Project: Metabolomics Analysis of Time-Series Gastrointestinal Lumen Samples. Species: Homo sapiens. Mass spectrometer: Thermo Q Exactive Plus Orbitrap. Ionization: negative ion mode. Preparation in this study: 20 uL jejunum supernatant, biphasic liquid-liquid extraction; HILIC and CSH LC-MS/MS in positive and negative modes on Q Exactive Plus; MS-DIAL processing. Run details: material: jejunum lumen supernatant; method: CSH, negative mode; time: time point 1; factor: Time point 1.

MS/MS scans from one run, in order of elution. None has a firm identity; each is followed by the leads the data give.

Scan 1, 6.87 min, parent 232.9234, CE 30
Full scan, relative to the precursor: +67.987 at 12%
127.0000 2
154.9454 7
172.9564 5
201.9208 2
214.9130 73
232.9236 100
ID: Likely inorganic or metal-containing ion. (p = 0.80)

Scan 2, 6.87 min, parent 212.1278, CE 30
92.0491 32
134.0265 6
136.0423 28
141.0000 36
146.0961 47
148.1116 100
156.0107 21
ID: Not annotated. The spectrum may be mixed.

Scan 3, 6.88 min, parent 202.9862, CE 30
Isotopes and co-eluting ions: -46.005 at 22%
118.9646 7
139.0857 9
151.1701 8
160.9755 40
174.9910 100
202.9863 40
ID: Formula candidates: C6H4ClN2O4- 0.11.

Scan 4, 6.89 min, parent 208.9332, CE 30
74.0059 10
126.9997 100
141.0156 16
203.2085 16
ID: Tentative composition C7H4Cl3O-. A better scan would help confirm this. Much of the strong signal is not assigned to this ion.

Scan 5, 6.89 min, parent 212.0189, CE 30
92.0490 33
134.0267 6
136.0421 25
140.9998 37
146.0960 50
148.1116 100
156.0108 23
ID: Unknown. The spectrum may be mixed.

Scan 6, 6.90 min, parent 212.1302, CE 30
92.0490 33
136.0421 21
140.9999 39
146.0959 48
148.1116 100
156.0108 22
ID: Mass differences fit CH2O2 + H2O to 148.1116. The spectrum may be mixed.

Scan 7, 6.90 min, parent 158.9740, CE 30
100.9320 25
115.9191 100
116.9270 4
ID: Likely inorganic or metal-containing ion. (p = 0.80)

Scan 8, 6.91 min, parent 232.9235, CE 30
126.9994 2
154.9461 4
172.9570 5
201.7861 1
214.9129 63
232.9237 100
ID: Likely inorganic or metal-containing ion. (p = 0.80)

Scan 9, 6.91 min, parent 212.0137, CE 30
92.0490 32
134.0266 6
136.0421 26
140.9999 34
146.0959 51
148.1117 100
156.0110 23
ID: Unknown.

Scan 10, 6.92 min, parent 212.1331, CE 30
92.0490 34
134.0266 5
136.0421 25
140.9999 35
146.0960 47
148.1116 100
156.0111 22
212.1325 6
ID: No annotation. The spectrum may be mixed.

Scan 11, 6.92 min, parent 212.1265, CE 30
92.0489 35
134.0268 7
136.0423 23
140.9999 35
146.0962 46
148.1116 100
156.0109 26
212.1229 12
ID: Unassigned.

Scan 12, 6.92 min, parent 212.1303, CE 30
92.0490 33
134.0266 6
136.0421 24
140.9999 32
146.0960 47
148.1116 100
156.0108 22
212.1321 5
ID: Mass differences fit CH2O2 + H2O to 148.1116. Formula candidates: C11H18NO3- 0.73. Top candidate: [M-H]- of C11H19NO3. If C11H18NO3-: main product ions: 148.1116 C10H14N-, 146.0960 C10H12N-, 92.0490 C6H6N-. The spectrum may be mixed.

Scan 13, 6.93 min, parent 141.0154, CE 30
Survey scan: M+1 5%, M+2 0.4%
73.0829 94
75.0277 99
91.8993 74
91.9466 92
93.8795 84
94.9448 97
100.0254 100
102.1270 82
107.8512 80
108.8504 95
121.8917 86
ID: Likely inorganic or metal-containing ion. (p = 0.65)

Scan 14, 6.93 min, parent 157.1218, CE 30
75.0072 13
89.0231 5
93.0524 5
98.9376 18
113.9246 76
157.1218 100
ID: Unassigned.

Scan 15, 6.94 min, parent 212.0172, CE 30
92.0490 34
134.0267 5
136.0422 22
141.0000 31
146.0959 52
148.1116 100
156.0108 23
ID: Not annotated. The spectrum may be mixed.
